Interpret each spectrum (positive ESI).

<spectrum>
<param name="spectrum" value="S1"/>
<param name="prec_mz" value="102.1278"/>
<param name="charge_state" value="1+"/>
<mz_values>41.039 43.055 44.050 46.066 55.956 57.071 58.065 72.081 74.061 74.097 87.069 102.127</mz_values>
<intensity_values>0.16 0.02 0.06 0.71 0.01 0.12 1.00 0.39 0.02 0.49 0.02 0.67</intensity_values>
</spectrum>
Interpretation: Mass differences fit C2H4 to 74.097, C2H7N to 57.071, C4H8 to 46.066. Main product ions: 74.097 C4H12N+, 58.065 C3H8N+, 46.066 C2H8N+. Likely Triethylamine, CCN(CC)CC (C6H15N, [M+H]+). Class: Organonitrogen compounds. Estimated probability 0.80.
Structure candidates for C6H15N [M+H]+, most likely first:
  Triethylamine, CCN(CC)CC, p=0.80
  none of these, p=0.20

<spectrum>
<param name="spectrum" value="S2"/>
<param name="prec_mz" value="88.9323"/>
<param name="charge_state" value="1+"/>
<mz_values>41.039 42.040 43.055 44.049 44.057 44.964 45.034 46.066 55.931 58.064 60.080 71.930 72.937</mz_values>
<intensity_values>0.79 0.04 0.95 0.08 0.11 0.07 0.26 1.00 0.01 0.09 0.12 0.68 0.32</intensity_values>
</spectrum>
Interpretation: Likely iron adduct ion: FeHO2+. Estimated probability 0.97.

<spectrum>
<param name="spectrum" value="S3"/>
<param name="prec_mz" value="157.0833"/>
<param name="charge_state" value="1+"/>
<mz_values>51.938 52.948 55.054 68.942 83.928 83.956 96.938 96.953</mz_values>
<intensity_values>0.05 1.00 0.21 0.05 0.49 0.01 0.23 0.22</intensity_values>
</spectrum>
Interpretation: Likely inorganic or metal-containing ion. Estimated probability 0.80.

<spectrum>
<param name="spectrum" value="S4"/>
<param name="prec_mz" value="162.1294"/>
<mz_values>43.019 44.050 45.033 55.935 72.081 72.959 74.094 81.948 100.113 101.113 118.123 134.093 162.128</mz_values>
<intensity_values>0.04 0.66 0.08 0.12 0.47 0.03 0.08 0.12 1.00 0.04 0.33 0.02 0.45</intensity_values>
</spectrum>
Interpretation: Low-mass fragments fit 44.050 C2H6N+. No confident formula. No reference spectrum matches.

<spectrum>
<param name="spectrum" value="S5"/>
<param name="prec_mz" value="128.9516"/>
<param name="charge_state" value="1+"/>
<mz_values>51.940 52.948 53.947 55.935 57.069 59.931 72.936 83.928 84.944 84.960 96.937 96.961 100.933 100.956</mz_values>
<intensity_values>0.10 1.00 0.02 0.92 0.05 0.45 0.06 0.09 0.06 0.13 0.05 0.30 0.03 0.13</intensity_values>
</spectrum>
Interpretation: Likely inorganic or metal-containing ion. Estimated probability 0.80.

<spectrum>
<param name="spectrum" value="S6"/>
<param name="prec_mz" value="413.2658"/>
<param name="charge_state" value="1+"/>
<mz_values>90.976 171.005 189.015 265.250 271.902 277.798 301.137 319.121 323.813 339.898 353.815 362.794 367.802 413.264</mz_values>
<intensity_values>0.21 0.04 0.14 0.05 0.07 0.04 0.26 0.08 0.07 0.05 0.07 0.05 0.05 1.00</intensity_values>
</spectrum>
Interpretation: Main product ions: 265.250 C16H34NaO+, 189.015 C8H6NaO4+. Ion formula probably C24H38NaO4+.

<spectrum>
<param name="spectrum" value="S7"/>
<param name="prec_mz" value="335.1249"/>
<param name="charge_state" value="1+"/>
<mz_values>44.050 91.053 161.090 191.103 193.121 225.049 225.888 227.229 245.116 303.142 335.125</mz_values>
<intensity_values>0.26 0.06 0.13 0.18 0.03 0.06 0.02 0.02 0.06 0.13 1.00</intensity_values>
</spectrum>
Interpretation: Fragment formulas: 245.116 C15H17O3+, 193.121 C12H17O2+. Ion formula probably C19H20NaO4+.

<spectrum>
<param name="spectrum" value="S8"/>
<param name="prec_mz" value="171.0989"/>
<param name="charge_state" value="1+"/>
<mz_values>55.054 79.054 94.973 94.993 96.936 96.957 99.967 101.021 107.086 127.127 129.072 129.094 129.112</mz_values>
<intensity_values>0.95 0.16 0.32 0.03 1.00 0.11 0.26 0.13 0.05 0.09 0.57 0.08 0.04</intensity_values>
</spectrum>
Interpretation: No confident formula. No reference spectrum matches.

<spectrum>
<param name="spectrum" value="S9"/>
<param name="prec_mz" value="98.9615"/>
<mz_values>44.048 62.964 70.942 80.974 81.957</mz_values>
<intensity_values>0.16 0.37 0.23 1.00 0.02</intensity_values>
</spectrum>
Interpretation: Likely inorganic or metal-containing ion. Estimated probability 0.65.

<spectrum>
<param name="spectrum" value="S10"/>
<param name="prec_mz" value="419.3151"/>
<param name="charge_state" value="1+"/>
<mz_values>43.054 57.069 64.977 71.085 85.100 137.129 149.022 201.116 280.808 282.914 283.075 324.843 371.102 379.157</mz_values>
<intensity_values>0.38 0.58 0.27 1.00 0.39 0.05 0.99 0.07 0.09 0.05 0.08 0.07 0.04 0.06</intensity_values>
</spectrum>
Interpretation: Ion formula probably C26H43O4+. This spectrum alone may not be enough to confirm it. Estimated probability 0.76.

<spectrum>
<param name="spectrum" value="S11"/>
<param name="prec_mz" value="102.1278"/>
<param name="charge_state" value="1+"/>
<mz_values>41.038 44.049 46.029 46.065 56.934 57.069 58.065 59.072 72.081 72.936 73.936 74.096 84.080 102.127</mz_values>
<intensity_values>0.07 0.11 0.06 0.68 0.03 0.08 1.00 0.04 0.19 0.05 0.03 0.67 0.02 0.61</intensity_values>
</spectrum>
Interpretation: Mass differences fit C2H4 to 74.096, C4H8 to 46.065. Main product ions: 58.065 C3H8N+, 46.065 C2H8N+. Likely Triethylamine, CCN(CC)CC (C6H15N, [M+H]+). Class: Organonitrogen compounds. Estimated probability 0.80.
Structure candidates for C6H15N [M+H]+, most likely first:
  Triethylamine, CCN(CC)CC, p=0.80
  none of these, p=0.20

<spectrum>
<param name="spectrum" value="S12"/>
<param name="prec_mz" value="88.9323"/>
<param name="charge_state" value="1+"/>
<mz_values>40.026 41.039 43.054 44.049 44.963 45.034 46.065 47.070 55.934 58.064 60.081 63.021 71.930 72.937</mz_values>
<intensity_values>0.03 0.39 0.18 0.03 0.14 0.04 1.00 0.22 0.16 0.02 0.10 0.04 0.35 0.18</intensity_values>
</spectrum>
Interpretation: Likely iron adduct ion: FeHO2+. Estimated probability 0.97.

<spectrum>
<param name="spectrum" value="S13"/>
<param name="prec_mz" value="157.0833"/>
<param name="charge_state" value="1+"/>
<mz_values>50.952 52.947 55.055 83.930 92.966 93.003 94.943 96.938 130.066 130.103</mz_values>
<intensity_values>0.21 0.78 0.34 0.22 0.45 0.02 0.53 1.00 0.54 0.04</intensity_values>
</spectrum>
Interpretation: Likely inorganic or metal-containing ion. Estimated probability 0.80.

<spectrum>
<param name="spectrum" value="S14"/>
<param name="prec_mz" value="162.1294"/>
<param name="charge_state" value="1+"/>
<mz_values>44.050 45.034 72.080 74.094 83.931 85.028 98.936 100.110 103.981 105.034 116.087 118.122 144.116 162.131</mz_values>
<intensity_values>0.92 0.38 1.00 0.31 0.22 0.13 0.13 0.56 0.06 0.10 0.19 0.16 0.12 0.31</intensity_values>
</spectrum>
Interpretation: Mass differences fit C2H6O to 116.087. Low-mass fragments fit 72.080 C4H10N+, 44.050 C2H6N+. No confident formula. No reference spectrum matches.

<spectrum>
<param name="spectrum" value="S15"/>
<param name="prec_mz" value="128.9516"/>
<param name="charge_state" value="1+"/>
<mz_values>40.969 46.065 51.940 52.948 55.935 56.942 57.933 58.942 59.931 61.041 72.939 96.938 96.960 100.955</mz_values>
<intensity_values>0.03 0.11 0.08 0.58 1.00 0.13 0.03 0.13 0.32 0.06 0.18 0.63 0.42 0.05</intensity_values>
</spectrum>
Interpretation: Likely inorganic or metal-containing ion. Estimated probability 0.80.

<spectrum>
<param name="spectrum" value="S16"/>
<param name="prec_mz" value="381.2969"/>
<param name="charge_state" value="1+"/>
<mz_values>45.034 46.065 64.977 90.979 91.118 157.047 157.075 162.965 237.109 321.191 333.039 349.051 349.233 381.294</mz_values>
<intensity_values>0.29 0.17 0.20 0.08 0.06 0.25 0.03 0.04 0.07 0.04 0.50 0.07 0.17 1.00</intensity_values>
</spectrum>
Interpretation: Low-mass fragments fit 157.075 C10H9N2+, 46.065 C2H8N+, 45.034 C2H5O+. No confident formula. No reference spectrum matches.

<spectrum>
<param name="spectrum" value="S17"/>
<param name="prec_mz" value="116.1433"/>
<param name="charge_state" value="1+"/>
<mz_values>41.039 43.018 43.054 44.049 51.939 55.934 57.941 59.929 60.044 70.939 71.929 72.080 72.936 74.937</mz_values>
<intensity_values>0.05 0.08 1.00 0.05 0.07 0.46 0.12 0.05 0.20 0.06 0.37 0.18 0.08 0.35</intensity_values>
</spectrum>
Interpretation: Assigned ions: 72.080 C4H10N+, 44.049 C2H6N+, 43.054 C3H7+. Likely formula C7H17N ([M+H]+, ion C7H18N+). Some main peaks are unassigned, so the spectrum may be mixed.

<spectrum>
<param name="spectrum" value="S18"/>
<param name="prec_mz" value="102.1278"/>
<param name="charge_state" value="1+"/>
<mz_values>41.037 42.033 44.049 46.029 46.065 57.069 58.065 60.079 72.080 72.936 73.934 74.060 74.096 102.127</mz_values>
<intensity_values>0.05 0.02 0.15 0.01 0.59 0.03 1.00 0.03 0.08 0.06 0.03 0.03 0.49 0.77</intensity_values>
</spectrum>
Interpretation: Mass differences fit C2H4 to 74.096, C4H8 to 46.065. Fragment formulas: 58.065 C3H8N+, 46.065 C2H8N+. Likely Triethylamine, CCN(CC)CC (C6H15N, [M+H]+). Class: Organonitrogen compounds. Estimated probability 0.80.
Structure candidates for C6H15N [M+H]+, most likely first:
  Triethylamine, CCN(CC)CC, p=0.80
  none of these, p=0.20

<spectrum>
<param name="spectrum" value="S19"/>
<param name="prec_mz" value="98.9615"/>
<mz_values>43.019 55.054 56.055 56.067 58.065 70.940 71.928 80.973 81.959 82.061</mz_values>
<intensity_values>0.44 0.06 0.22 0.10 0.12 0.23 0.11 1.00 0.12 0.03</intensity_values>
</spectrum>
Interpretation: Likely inorganic or metal-containing ion. Estimated probability 0.80.

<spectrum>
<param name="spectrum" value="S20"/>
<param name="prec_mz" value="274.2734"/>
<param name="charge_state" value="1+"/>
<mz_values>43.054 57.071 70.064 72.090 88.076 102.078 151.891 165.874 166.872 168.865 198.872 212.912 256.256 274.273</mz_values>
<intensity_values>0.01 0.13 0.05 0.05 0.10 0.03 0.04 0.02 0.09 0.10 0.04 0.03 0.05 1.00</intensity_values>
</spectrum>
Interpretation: Fragments: 88.076 C4H10NO+, 43.054 C3H7+. Likely formula C16H35NO2 ([M+H]+, ion C16H36NO2+).

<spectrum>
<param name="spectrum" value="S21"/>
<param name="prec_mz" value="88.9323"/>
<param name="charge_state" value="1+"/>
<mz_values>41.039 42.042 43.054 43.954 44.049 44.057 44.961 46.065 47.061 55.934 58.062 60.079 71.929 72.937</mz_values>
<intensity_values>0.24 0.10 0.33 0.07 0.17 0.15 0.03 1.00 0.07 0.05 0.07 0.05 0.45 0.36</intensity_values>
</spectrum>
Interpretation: Likely iron adduct ion: FeHO2+. Estimated probability 0.97.

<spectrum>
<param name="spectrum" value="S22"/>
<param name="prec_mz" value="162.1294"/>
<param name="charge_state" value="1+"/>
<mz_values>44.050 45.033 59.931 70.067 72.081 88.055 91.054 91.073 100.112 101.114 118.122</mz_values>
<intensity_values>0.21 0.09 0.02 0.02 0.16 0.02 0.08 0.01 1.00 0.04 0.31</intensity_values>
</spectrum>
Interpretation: Low-mass fragments fit 100.112 C6H14N+, 72.081 C4H10N+, 44.050 C2H6N+. No confident formula. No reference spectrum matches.

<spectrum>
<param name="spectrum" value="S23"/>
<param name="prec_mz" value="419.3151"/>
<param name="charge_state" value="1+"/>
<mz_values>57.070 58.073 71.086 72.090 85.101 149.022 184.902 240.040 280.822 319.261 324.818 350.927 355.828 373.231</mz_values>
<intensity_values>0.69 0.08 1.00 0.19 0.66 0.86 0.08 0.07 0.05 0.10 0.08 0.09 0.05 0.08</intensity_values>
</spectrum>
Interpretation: Candidate ion formulas, none certain: C26H43O4+ (score 0.78, explains 54%). If right, neutral C26H42O4, [M+H]+. Assuming C26H43O4+: assigned ions: 319.261 C21H35O2+, 149.022 C8H5O3+, 85.101 C6H13+, 71.086 C5H11+, 57.070 C4H9+. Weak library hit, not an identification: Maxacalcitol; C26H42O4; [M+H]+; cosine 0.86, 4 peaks.

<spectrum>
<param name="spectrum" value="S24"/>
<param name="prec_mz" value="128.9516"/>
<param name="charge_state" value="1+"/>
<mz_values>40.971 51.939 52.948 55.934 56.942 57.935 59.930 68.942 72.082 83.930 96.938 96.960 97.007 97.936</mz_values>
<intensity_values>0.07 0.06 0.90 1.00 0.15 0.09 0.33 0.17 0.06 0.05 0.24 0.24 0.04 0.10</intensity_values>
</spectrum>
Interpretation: Likely inorganic or metal-containing ion. Estimated probability 0.80.

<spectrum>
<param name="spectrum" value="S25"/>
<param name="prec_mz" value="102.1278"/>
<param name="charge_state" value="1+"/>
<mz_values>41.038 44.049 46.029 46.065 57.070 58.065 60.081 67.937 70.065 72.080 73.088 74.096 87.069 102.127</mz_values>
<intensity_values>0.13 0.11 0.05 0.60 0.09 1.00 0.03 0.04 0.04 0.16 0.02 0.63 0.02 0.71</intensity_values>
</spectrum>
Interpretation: Mass differences fit C2H4 to 74.096, C4H8 to 46.065. Fragments: 74.096 C4H12N+, 72.080 C4H10N+, 58.065 C3H8N+, 46.065 C2H8N+, 44.049 C2H6N+, 41.038 C3H5+. Likely Triethylamine, CCN(CC)CC (C6H15N, [M+H]+). Class: Organonitrogen compounds. Estimated probability 0.80.
Structure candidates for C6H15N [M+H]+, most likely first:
  Triethylamine, CCN(CC)CC, p=0.80
  none of these, p=0.20

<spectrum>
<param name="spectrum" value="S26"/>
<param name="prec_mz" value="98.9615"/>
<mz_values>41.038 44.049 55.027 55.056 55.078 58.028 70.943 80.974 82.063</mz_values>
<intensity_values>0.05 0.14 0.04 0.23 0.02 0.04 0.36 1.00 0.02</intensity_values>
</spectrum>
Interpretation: Likely inorganic or metal-containing ion. Estimated probability 0.80.

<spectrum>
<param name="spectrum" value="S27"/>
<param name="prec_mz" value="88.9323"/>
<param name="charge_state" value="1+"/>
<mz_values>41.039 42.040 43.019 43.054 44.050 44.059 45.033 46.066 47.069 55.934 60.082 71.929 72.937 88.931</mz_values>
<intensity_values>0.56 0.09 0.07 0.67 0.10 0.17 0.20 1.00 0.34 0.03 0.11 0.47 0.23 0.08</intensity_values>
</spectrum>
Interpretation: Likely iron adduct ion: FeHO2+. Estimated probability 0.97.

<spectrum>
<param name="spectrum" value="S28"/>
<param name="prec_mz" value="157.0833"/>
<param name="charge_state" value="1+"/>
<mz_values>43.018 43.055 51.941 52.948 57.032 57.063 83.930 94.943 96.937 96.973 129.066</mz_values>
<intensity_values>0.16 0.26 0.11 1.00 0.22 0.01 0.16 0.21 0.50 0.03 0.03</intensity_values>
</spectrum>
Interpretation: Likely inorganic or metal-containing ion. Estimated probability 0.80.

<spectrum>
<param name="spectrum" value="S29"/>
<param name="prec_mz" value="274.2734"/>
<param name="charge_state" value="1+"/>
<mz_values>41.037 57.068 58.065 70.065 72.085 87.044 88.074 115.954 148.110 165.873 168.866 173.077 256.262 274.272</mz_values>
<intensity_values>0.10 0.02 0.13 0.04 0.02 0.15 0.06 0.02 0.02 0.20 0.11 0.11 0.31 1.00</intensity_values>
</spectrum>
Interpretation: Mass differences fit H2O to 256.262. Peaks explained: 256.262 C16H34NO+, 87.044 C4H7O2+. Likely formula C16H35NO2 ([M+H]+, ion C16H36NO2+). Estimated probability 0.82.
Structure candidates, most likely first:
  Palmitic acid, CCCCCCCCCCCCCCCC(=O)O as [M+NH4]+, p=0.13
  Lauryldiethanolamine, CCCCCCCCCCCCN(CCO)CCO as [M+H]+, p=0.09
  none of these, p=0.78

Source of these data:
Species: Homo sapiens
Acquired on: 6545 Q-TOF LC/MS
Study: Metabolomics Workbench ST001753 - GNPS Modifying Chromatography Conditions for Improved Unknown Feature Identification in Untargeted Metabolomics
Tags: GNPS
